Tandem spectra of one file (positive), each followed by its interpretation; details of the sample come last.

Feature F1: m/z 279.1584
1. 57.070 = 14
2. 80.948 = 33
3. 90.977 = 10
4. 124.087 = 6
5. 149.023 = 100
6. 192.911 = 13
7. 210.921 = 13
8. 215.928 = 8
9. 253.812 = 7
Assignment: Low-mass fragments fit 124.087 C6H10N3+, 57.070 C4H9+. It comes off at 411 s.

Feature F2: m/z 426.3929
1. 83.086 = 3 (C6H11+)
2. 93.014 = 3
3. 102.091 = 3 (C5H12NO+)
4. 179.848 = 3
5. 324.326 = 12 (C21H42NO+)
6. 343.205 = 3
7. 426.394 = 100 (C26H52NO3+ (precursor))
Assignment: Tentative composition C26H52NO3+. It comes off at 416 s.
Ranked candidates for C26H51NO3 [M+H]+: C=C(CCCCCCCCCCCCCCCCCC)C(=O)NC(CC)(CO)CO 20%; N-[1-hydroxy-2-(hydroxymethyl)butan-2-yl]henicos-2-enamide, CCCCCCCCCCCCCCCCCCC=CC(=O)NC(CC)(CO)CO 4%; none of these 76%

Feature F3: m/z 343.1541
1. 50.032 = 4
2. 105.033 = 74 (C7H5O+)
3. 157.013 = 11 (C6H5O5+)
4. 163.075 = 100 (C10H11O2+)
5. 200.019 = 6
6. 297.893 = 10
7. 336.227 = 7
Assignment: Tentatively Di(propylene glycol) dibenzoate, CC(COCC(C)OC(=O)c1ccccc1)OC(=O)c1ccccc1 (C20H22O5, [M+H]+). It comes off at 445 s.
Ranked candidates for C20H22O5 [M+H]+: Di(propylene glycol) dibenzoate, CC(COCC(C)OC(=O)c1ccccc1)OC(=O)c1ccccc1 57%; 3-(3-benzoyloxypropoxy)propyl benzoate, O=C(OCCCOCCCOC(=O)c1ccccc1)c1ccccc1 16%; 2-(2-benzoyloxypropoxy)propyl benzoate, CC(COC(=O)c1ccccc1)OCC(C)OC(=O)c1ccccc1 10%; 3-(2-benzoyloxypropoxy)propyl benzoate, CC(COCCCOC(=O)c1ccccc1)OC(=O)c1ccccc1 9%; none of these 8%

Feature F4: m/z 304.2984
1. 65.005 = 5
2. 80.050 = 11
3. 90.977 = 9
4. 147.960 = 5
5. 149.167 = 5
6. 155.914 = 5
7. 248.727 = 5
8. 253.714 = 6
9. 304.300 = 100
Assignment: Composition C21H38N+; not identified further. This scan alone may not settle the call. It comes off at 523 s.

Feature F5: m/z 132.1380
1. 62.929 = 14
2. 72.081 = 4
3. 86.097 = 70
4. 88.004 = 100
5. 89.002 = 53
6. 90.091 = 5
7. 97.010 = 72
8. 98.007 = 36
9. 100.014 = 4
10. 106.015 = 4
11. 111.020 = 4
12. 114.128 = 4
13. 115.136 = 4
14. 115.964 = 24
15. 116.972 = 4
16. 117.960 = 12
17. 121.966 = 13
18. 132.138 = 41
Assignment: Likely formula C7H17NO ([M+H]+, ion C7H18NO+). Much of the strong signal is not assigned to this ion. It comes off at 705 s.

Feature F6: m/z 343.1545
1. 97.903 = 5
2. 105.033 = 71 (C7H5O+)
3. 139.161 = 7
4. 157.013 = 11 (C6H5O5+)
5. 157.896 = 6
6. 163.076 = 100 (C10H11O2+)
7. 176.185 = 7
8. 187.151 = 6
9. 277.271 = 6
Assignment: Likely formula C20H22O5 ([M+H]+, ion C20H23O5+). Class: Benzene and substituted derivatives. It comes off at 750 s.
Ranked candidates for C20H22O5 [M+H]+: Di(propylene glycol) dibenzoate, CC(COCC(C)OC(=O)c1ccccc1)OC(=O)c1ccccc1 30%; 3-(3-benzoyloxypropoxy)propyl benzoate, O=C(OCCCOCCCOC(=O)c1ccccc1)c1ccccc1 19%; 2-(2-benzoyloxypropoxy)propyl benzoate, CC(COC(=O)c1ccccc1)OCC(C)OC(=O)c1ccccc1 8%; 2-(1-benzoyloxypropan-2-yloxy)propyl benzoate, CC(COC(=O)c1ccccc1)OC(C)COC(=O)c1ccccc1 3%; none of these 40%

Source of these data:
Species: Homo sapiens
Instrument: Q Exactive
Preparation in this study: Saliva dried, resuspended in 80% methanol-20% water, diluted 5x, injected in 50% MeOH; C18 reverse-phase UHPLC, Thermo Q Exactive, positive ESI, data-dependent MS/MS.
Extract: 80% methanol
Time: 12:00 h
Material: saliva
Title: SEED - Saliva Dataset
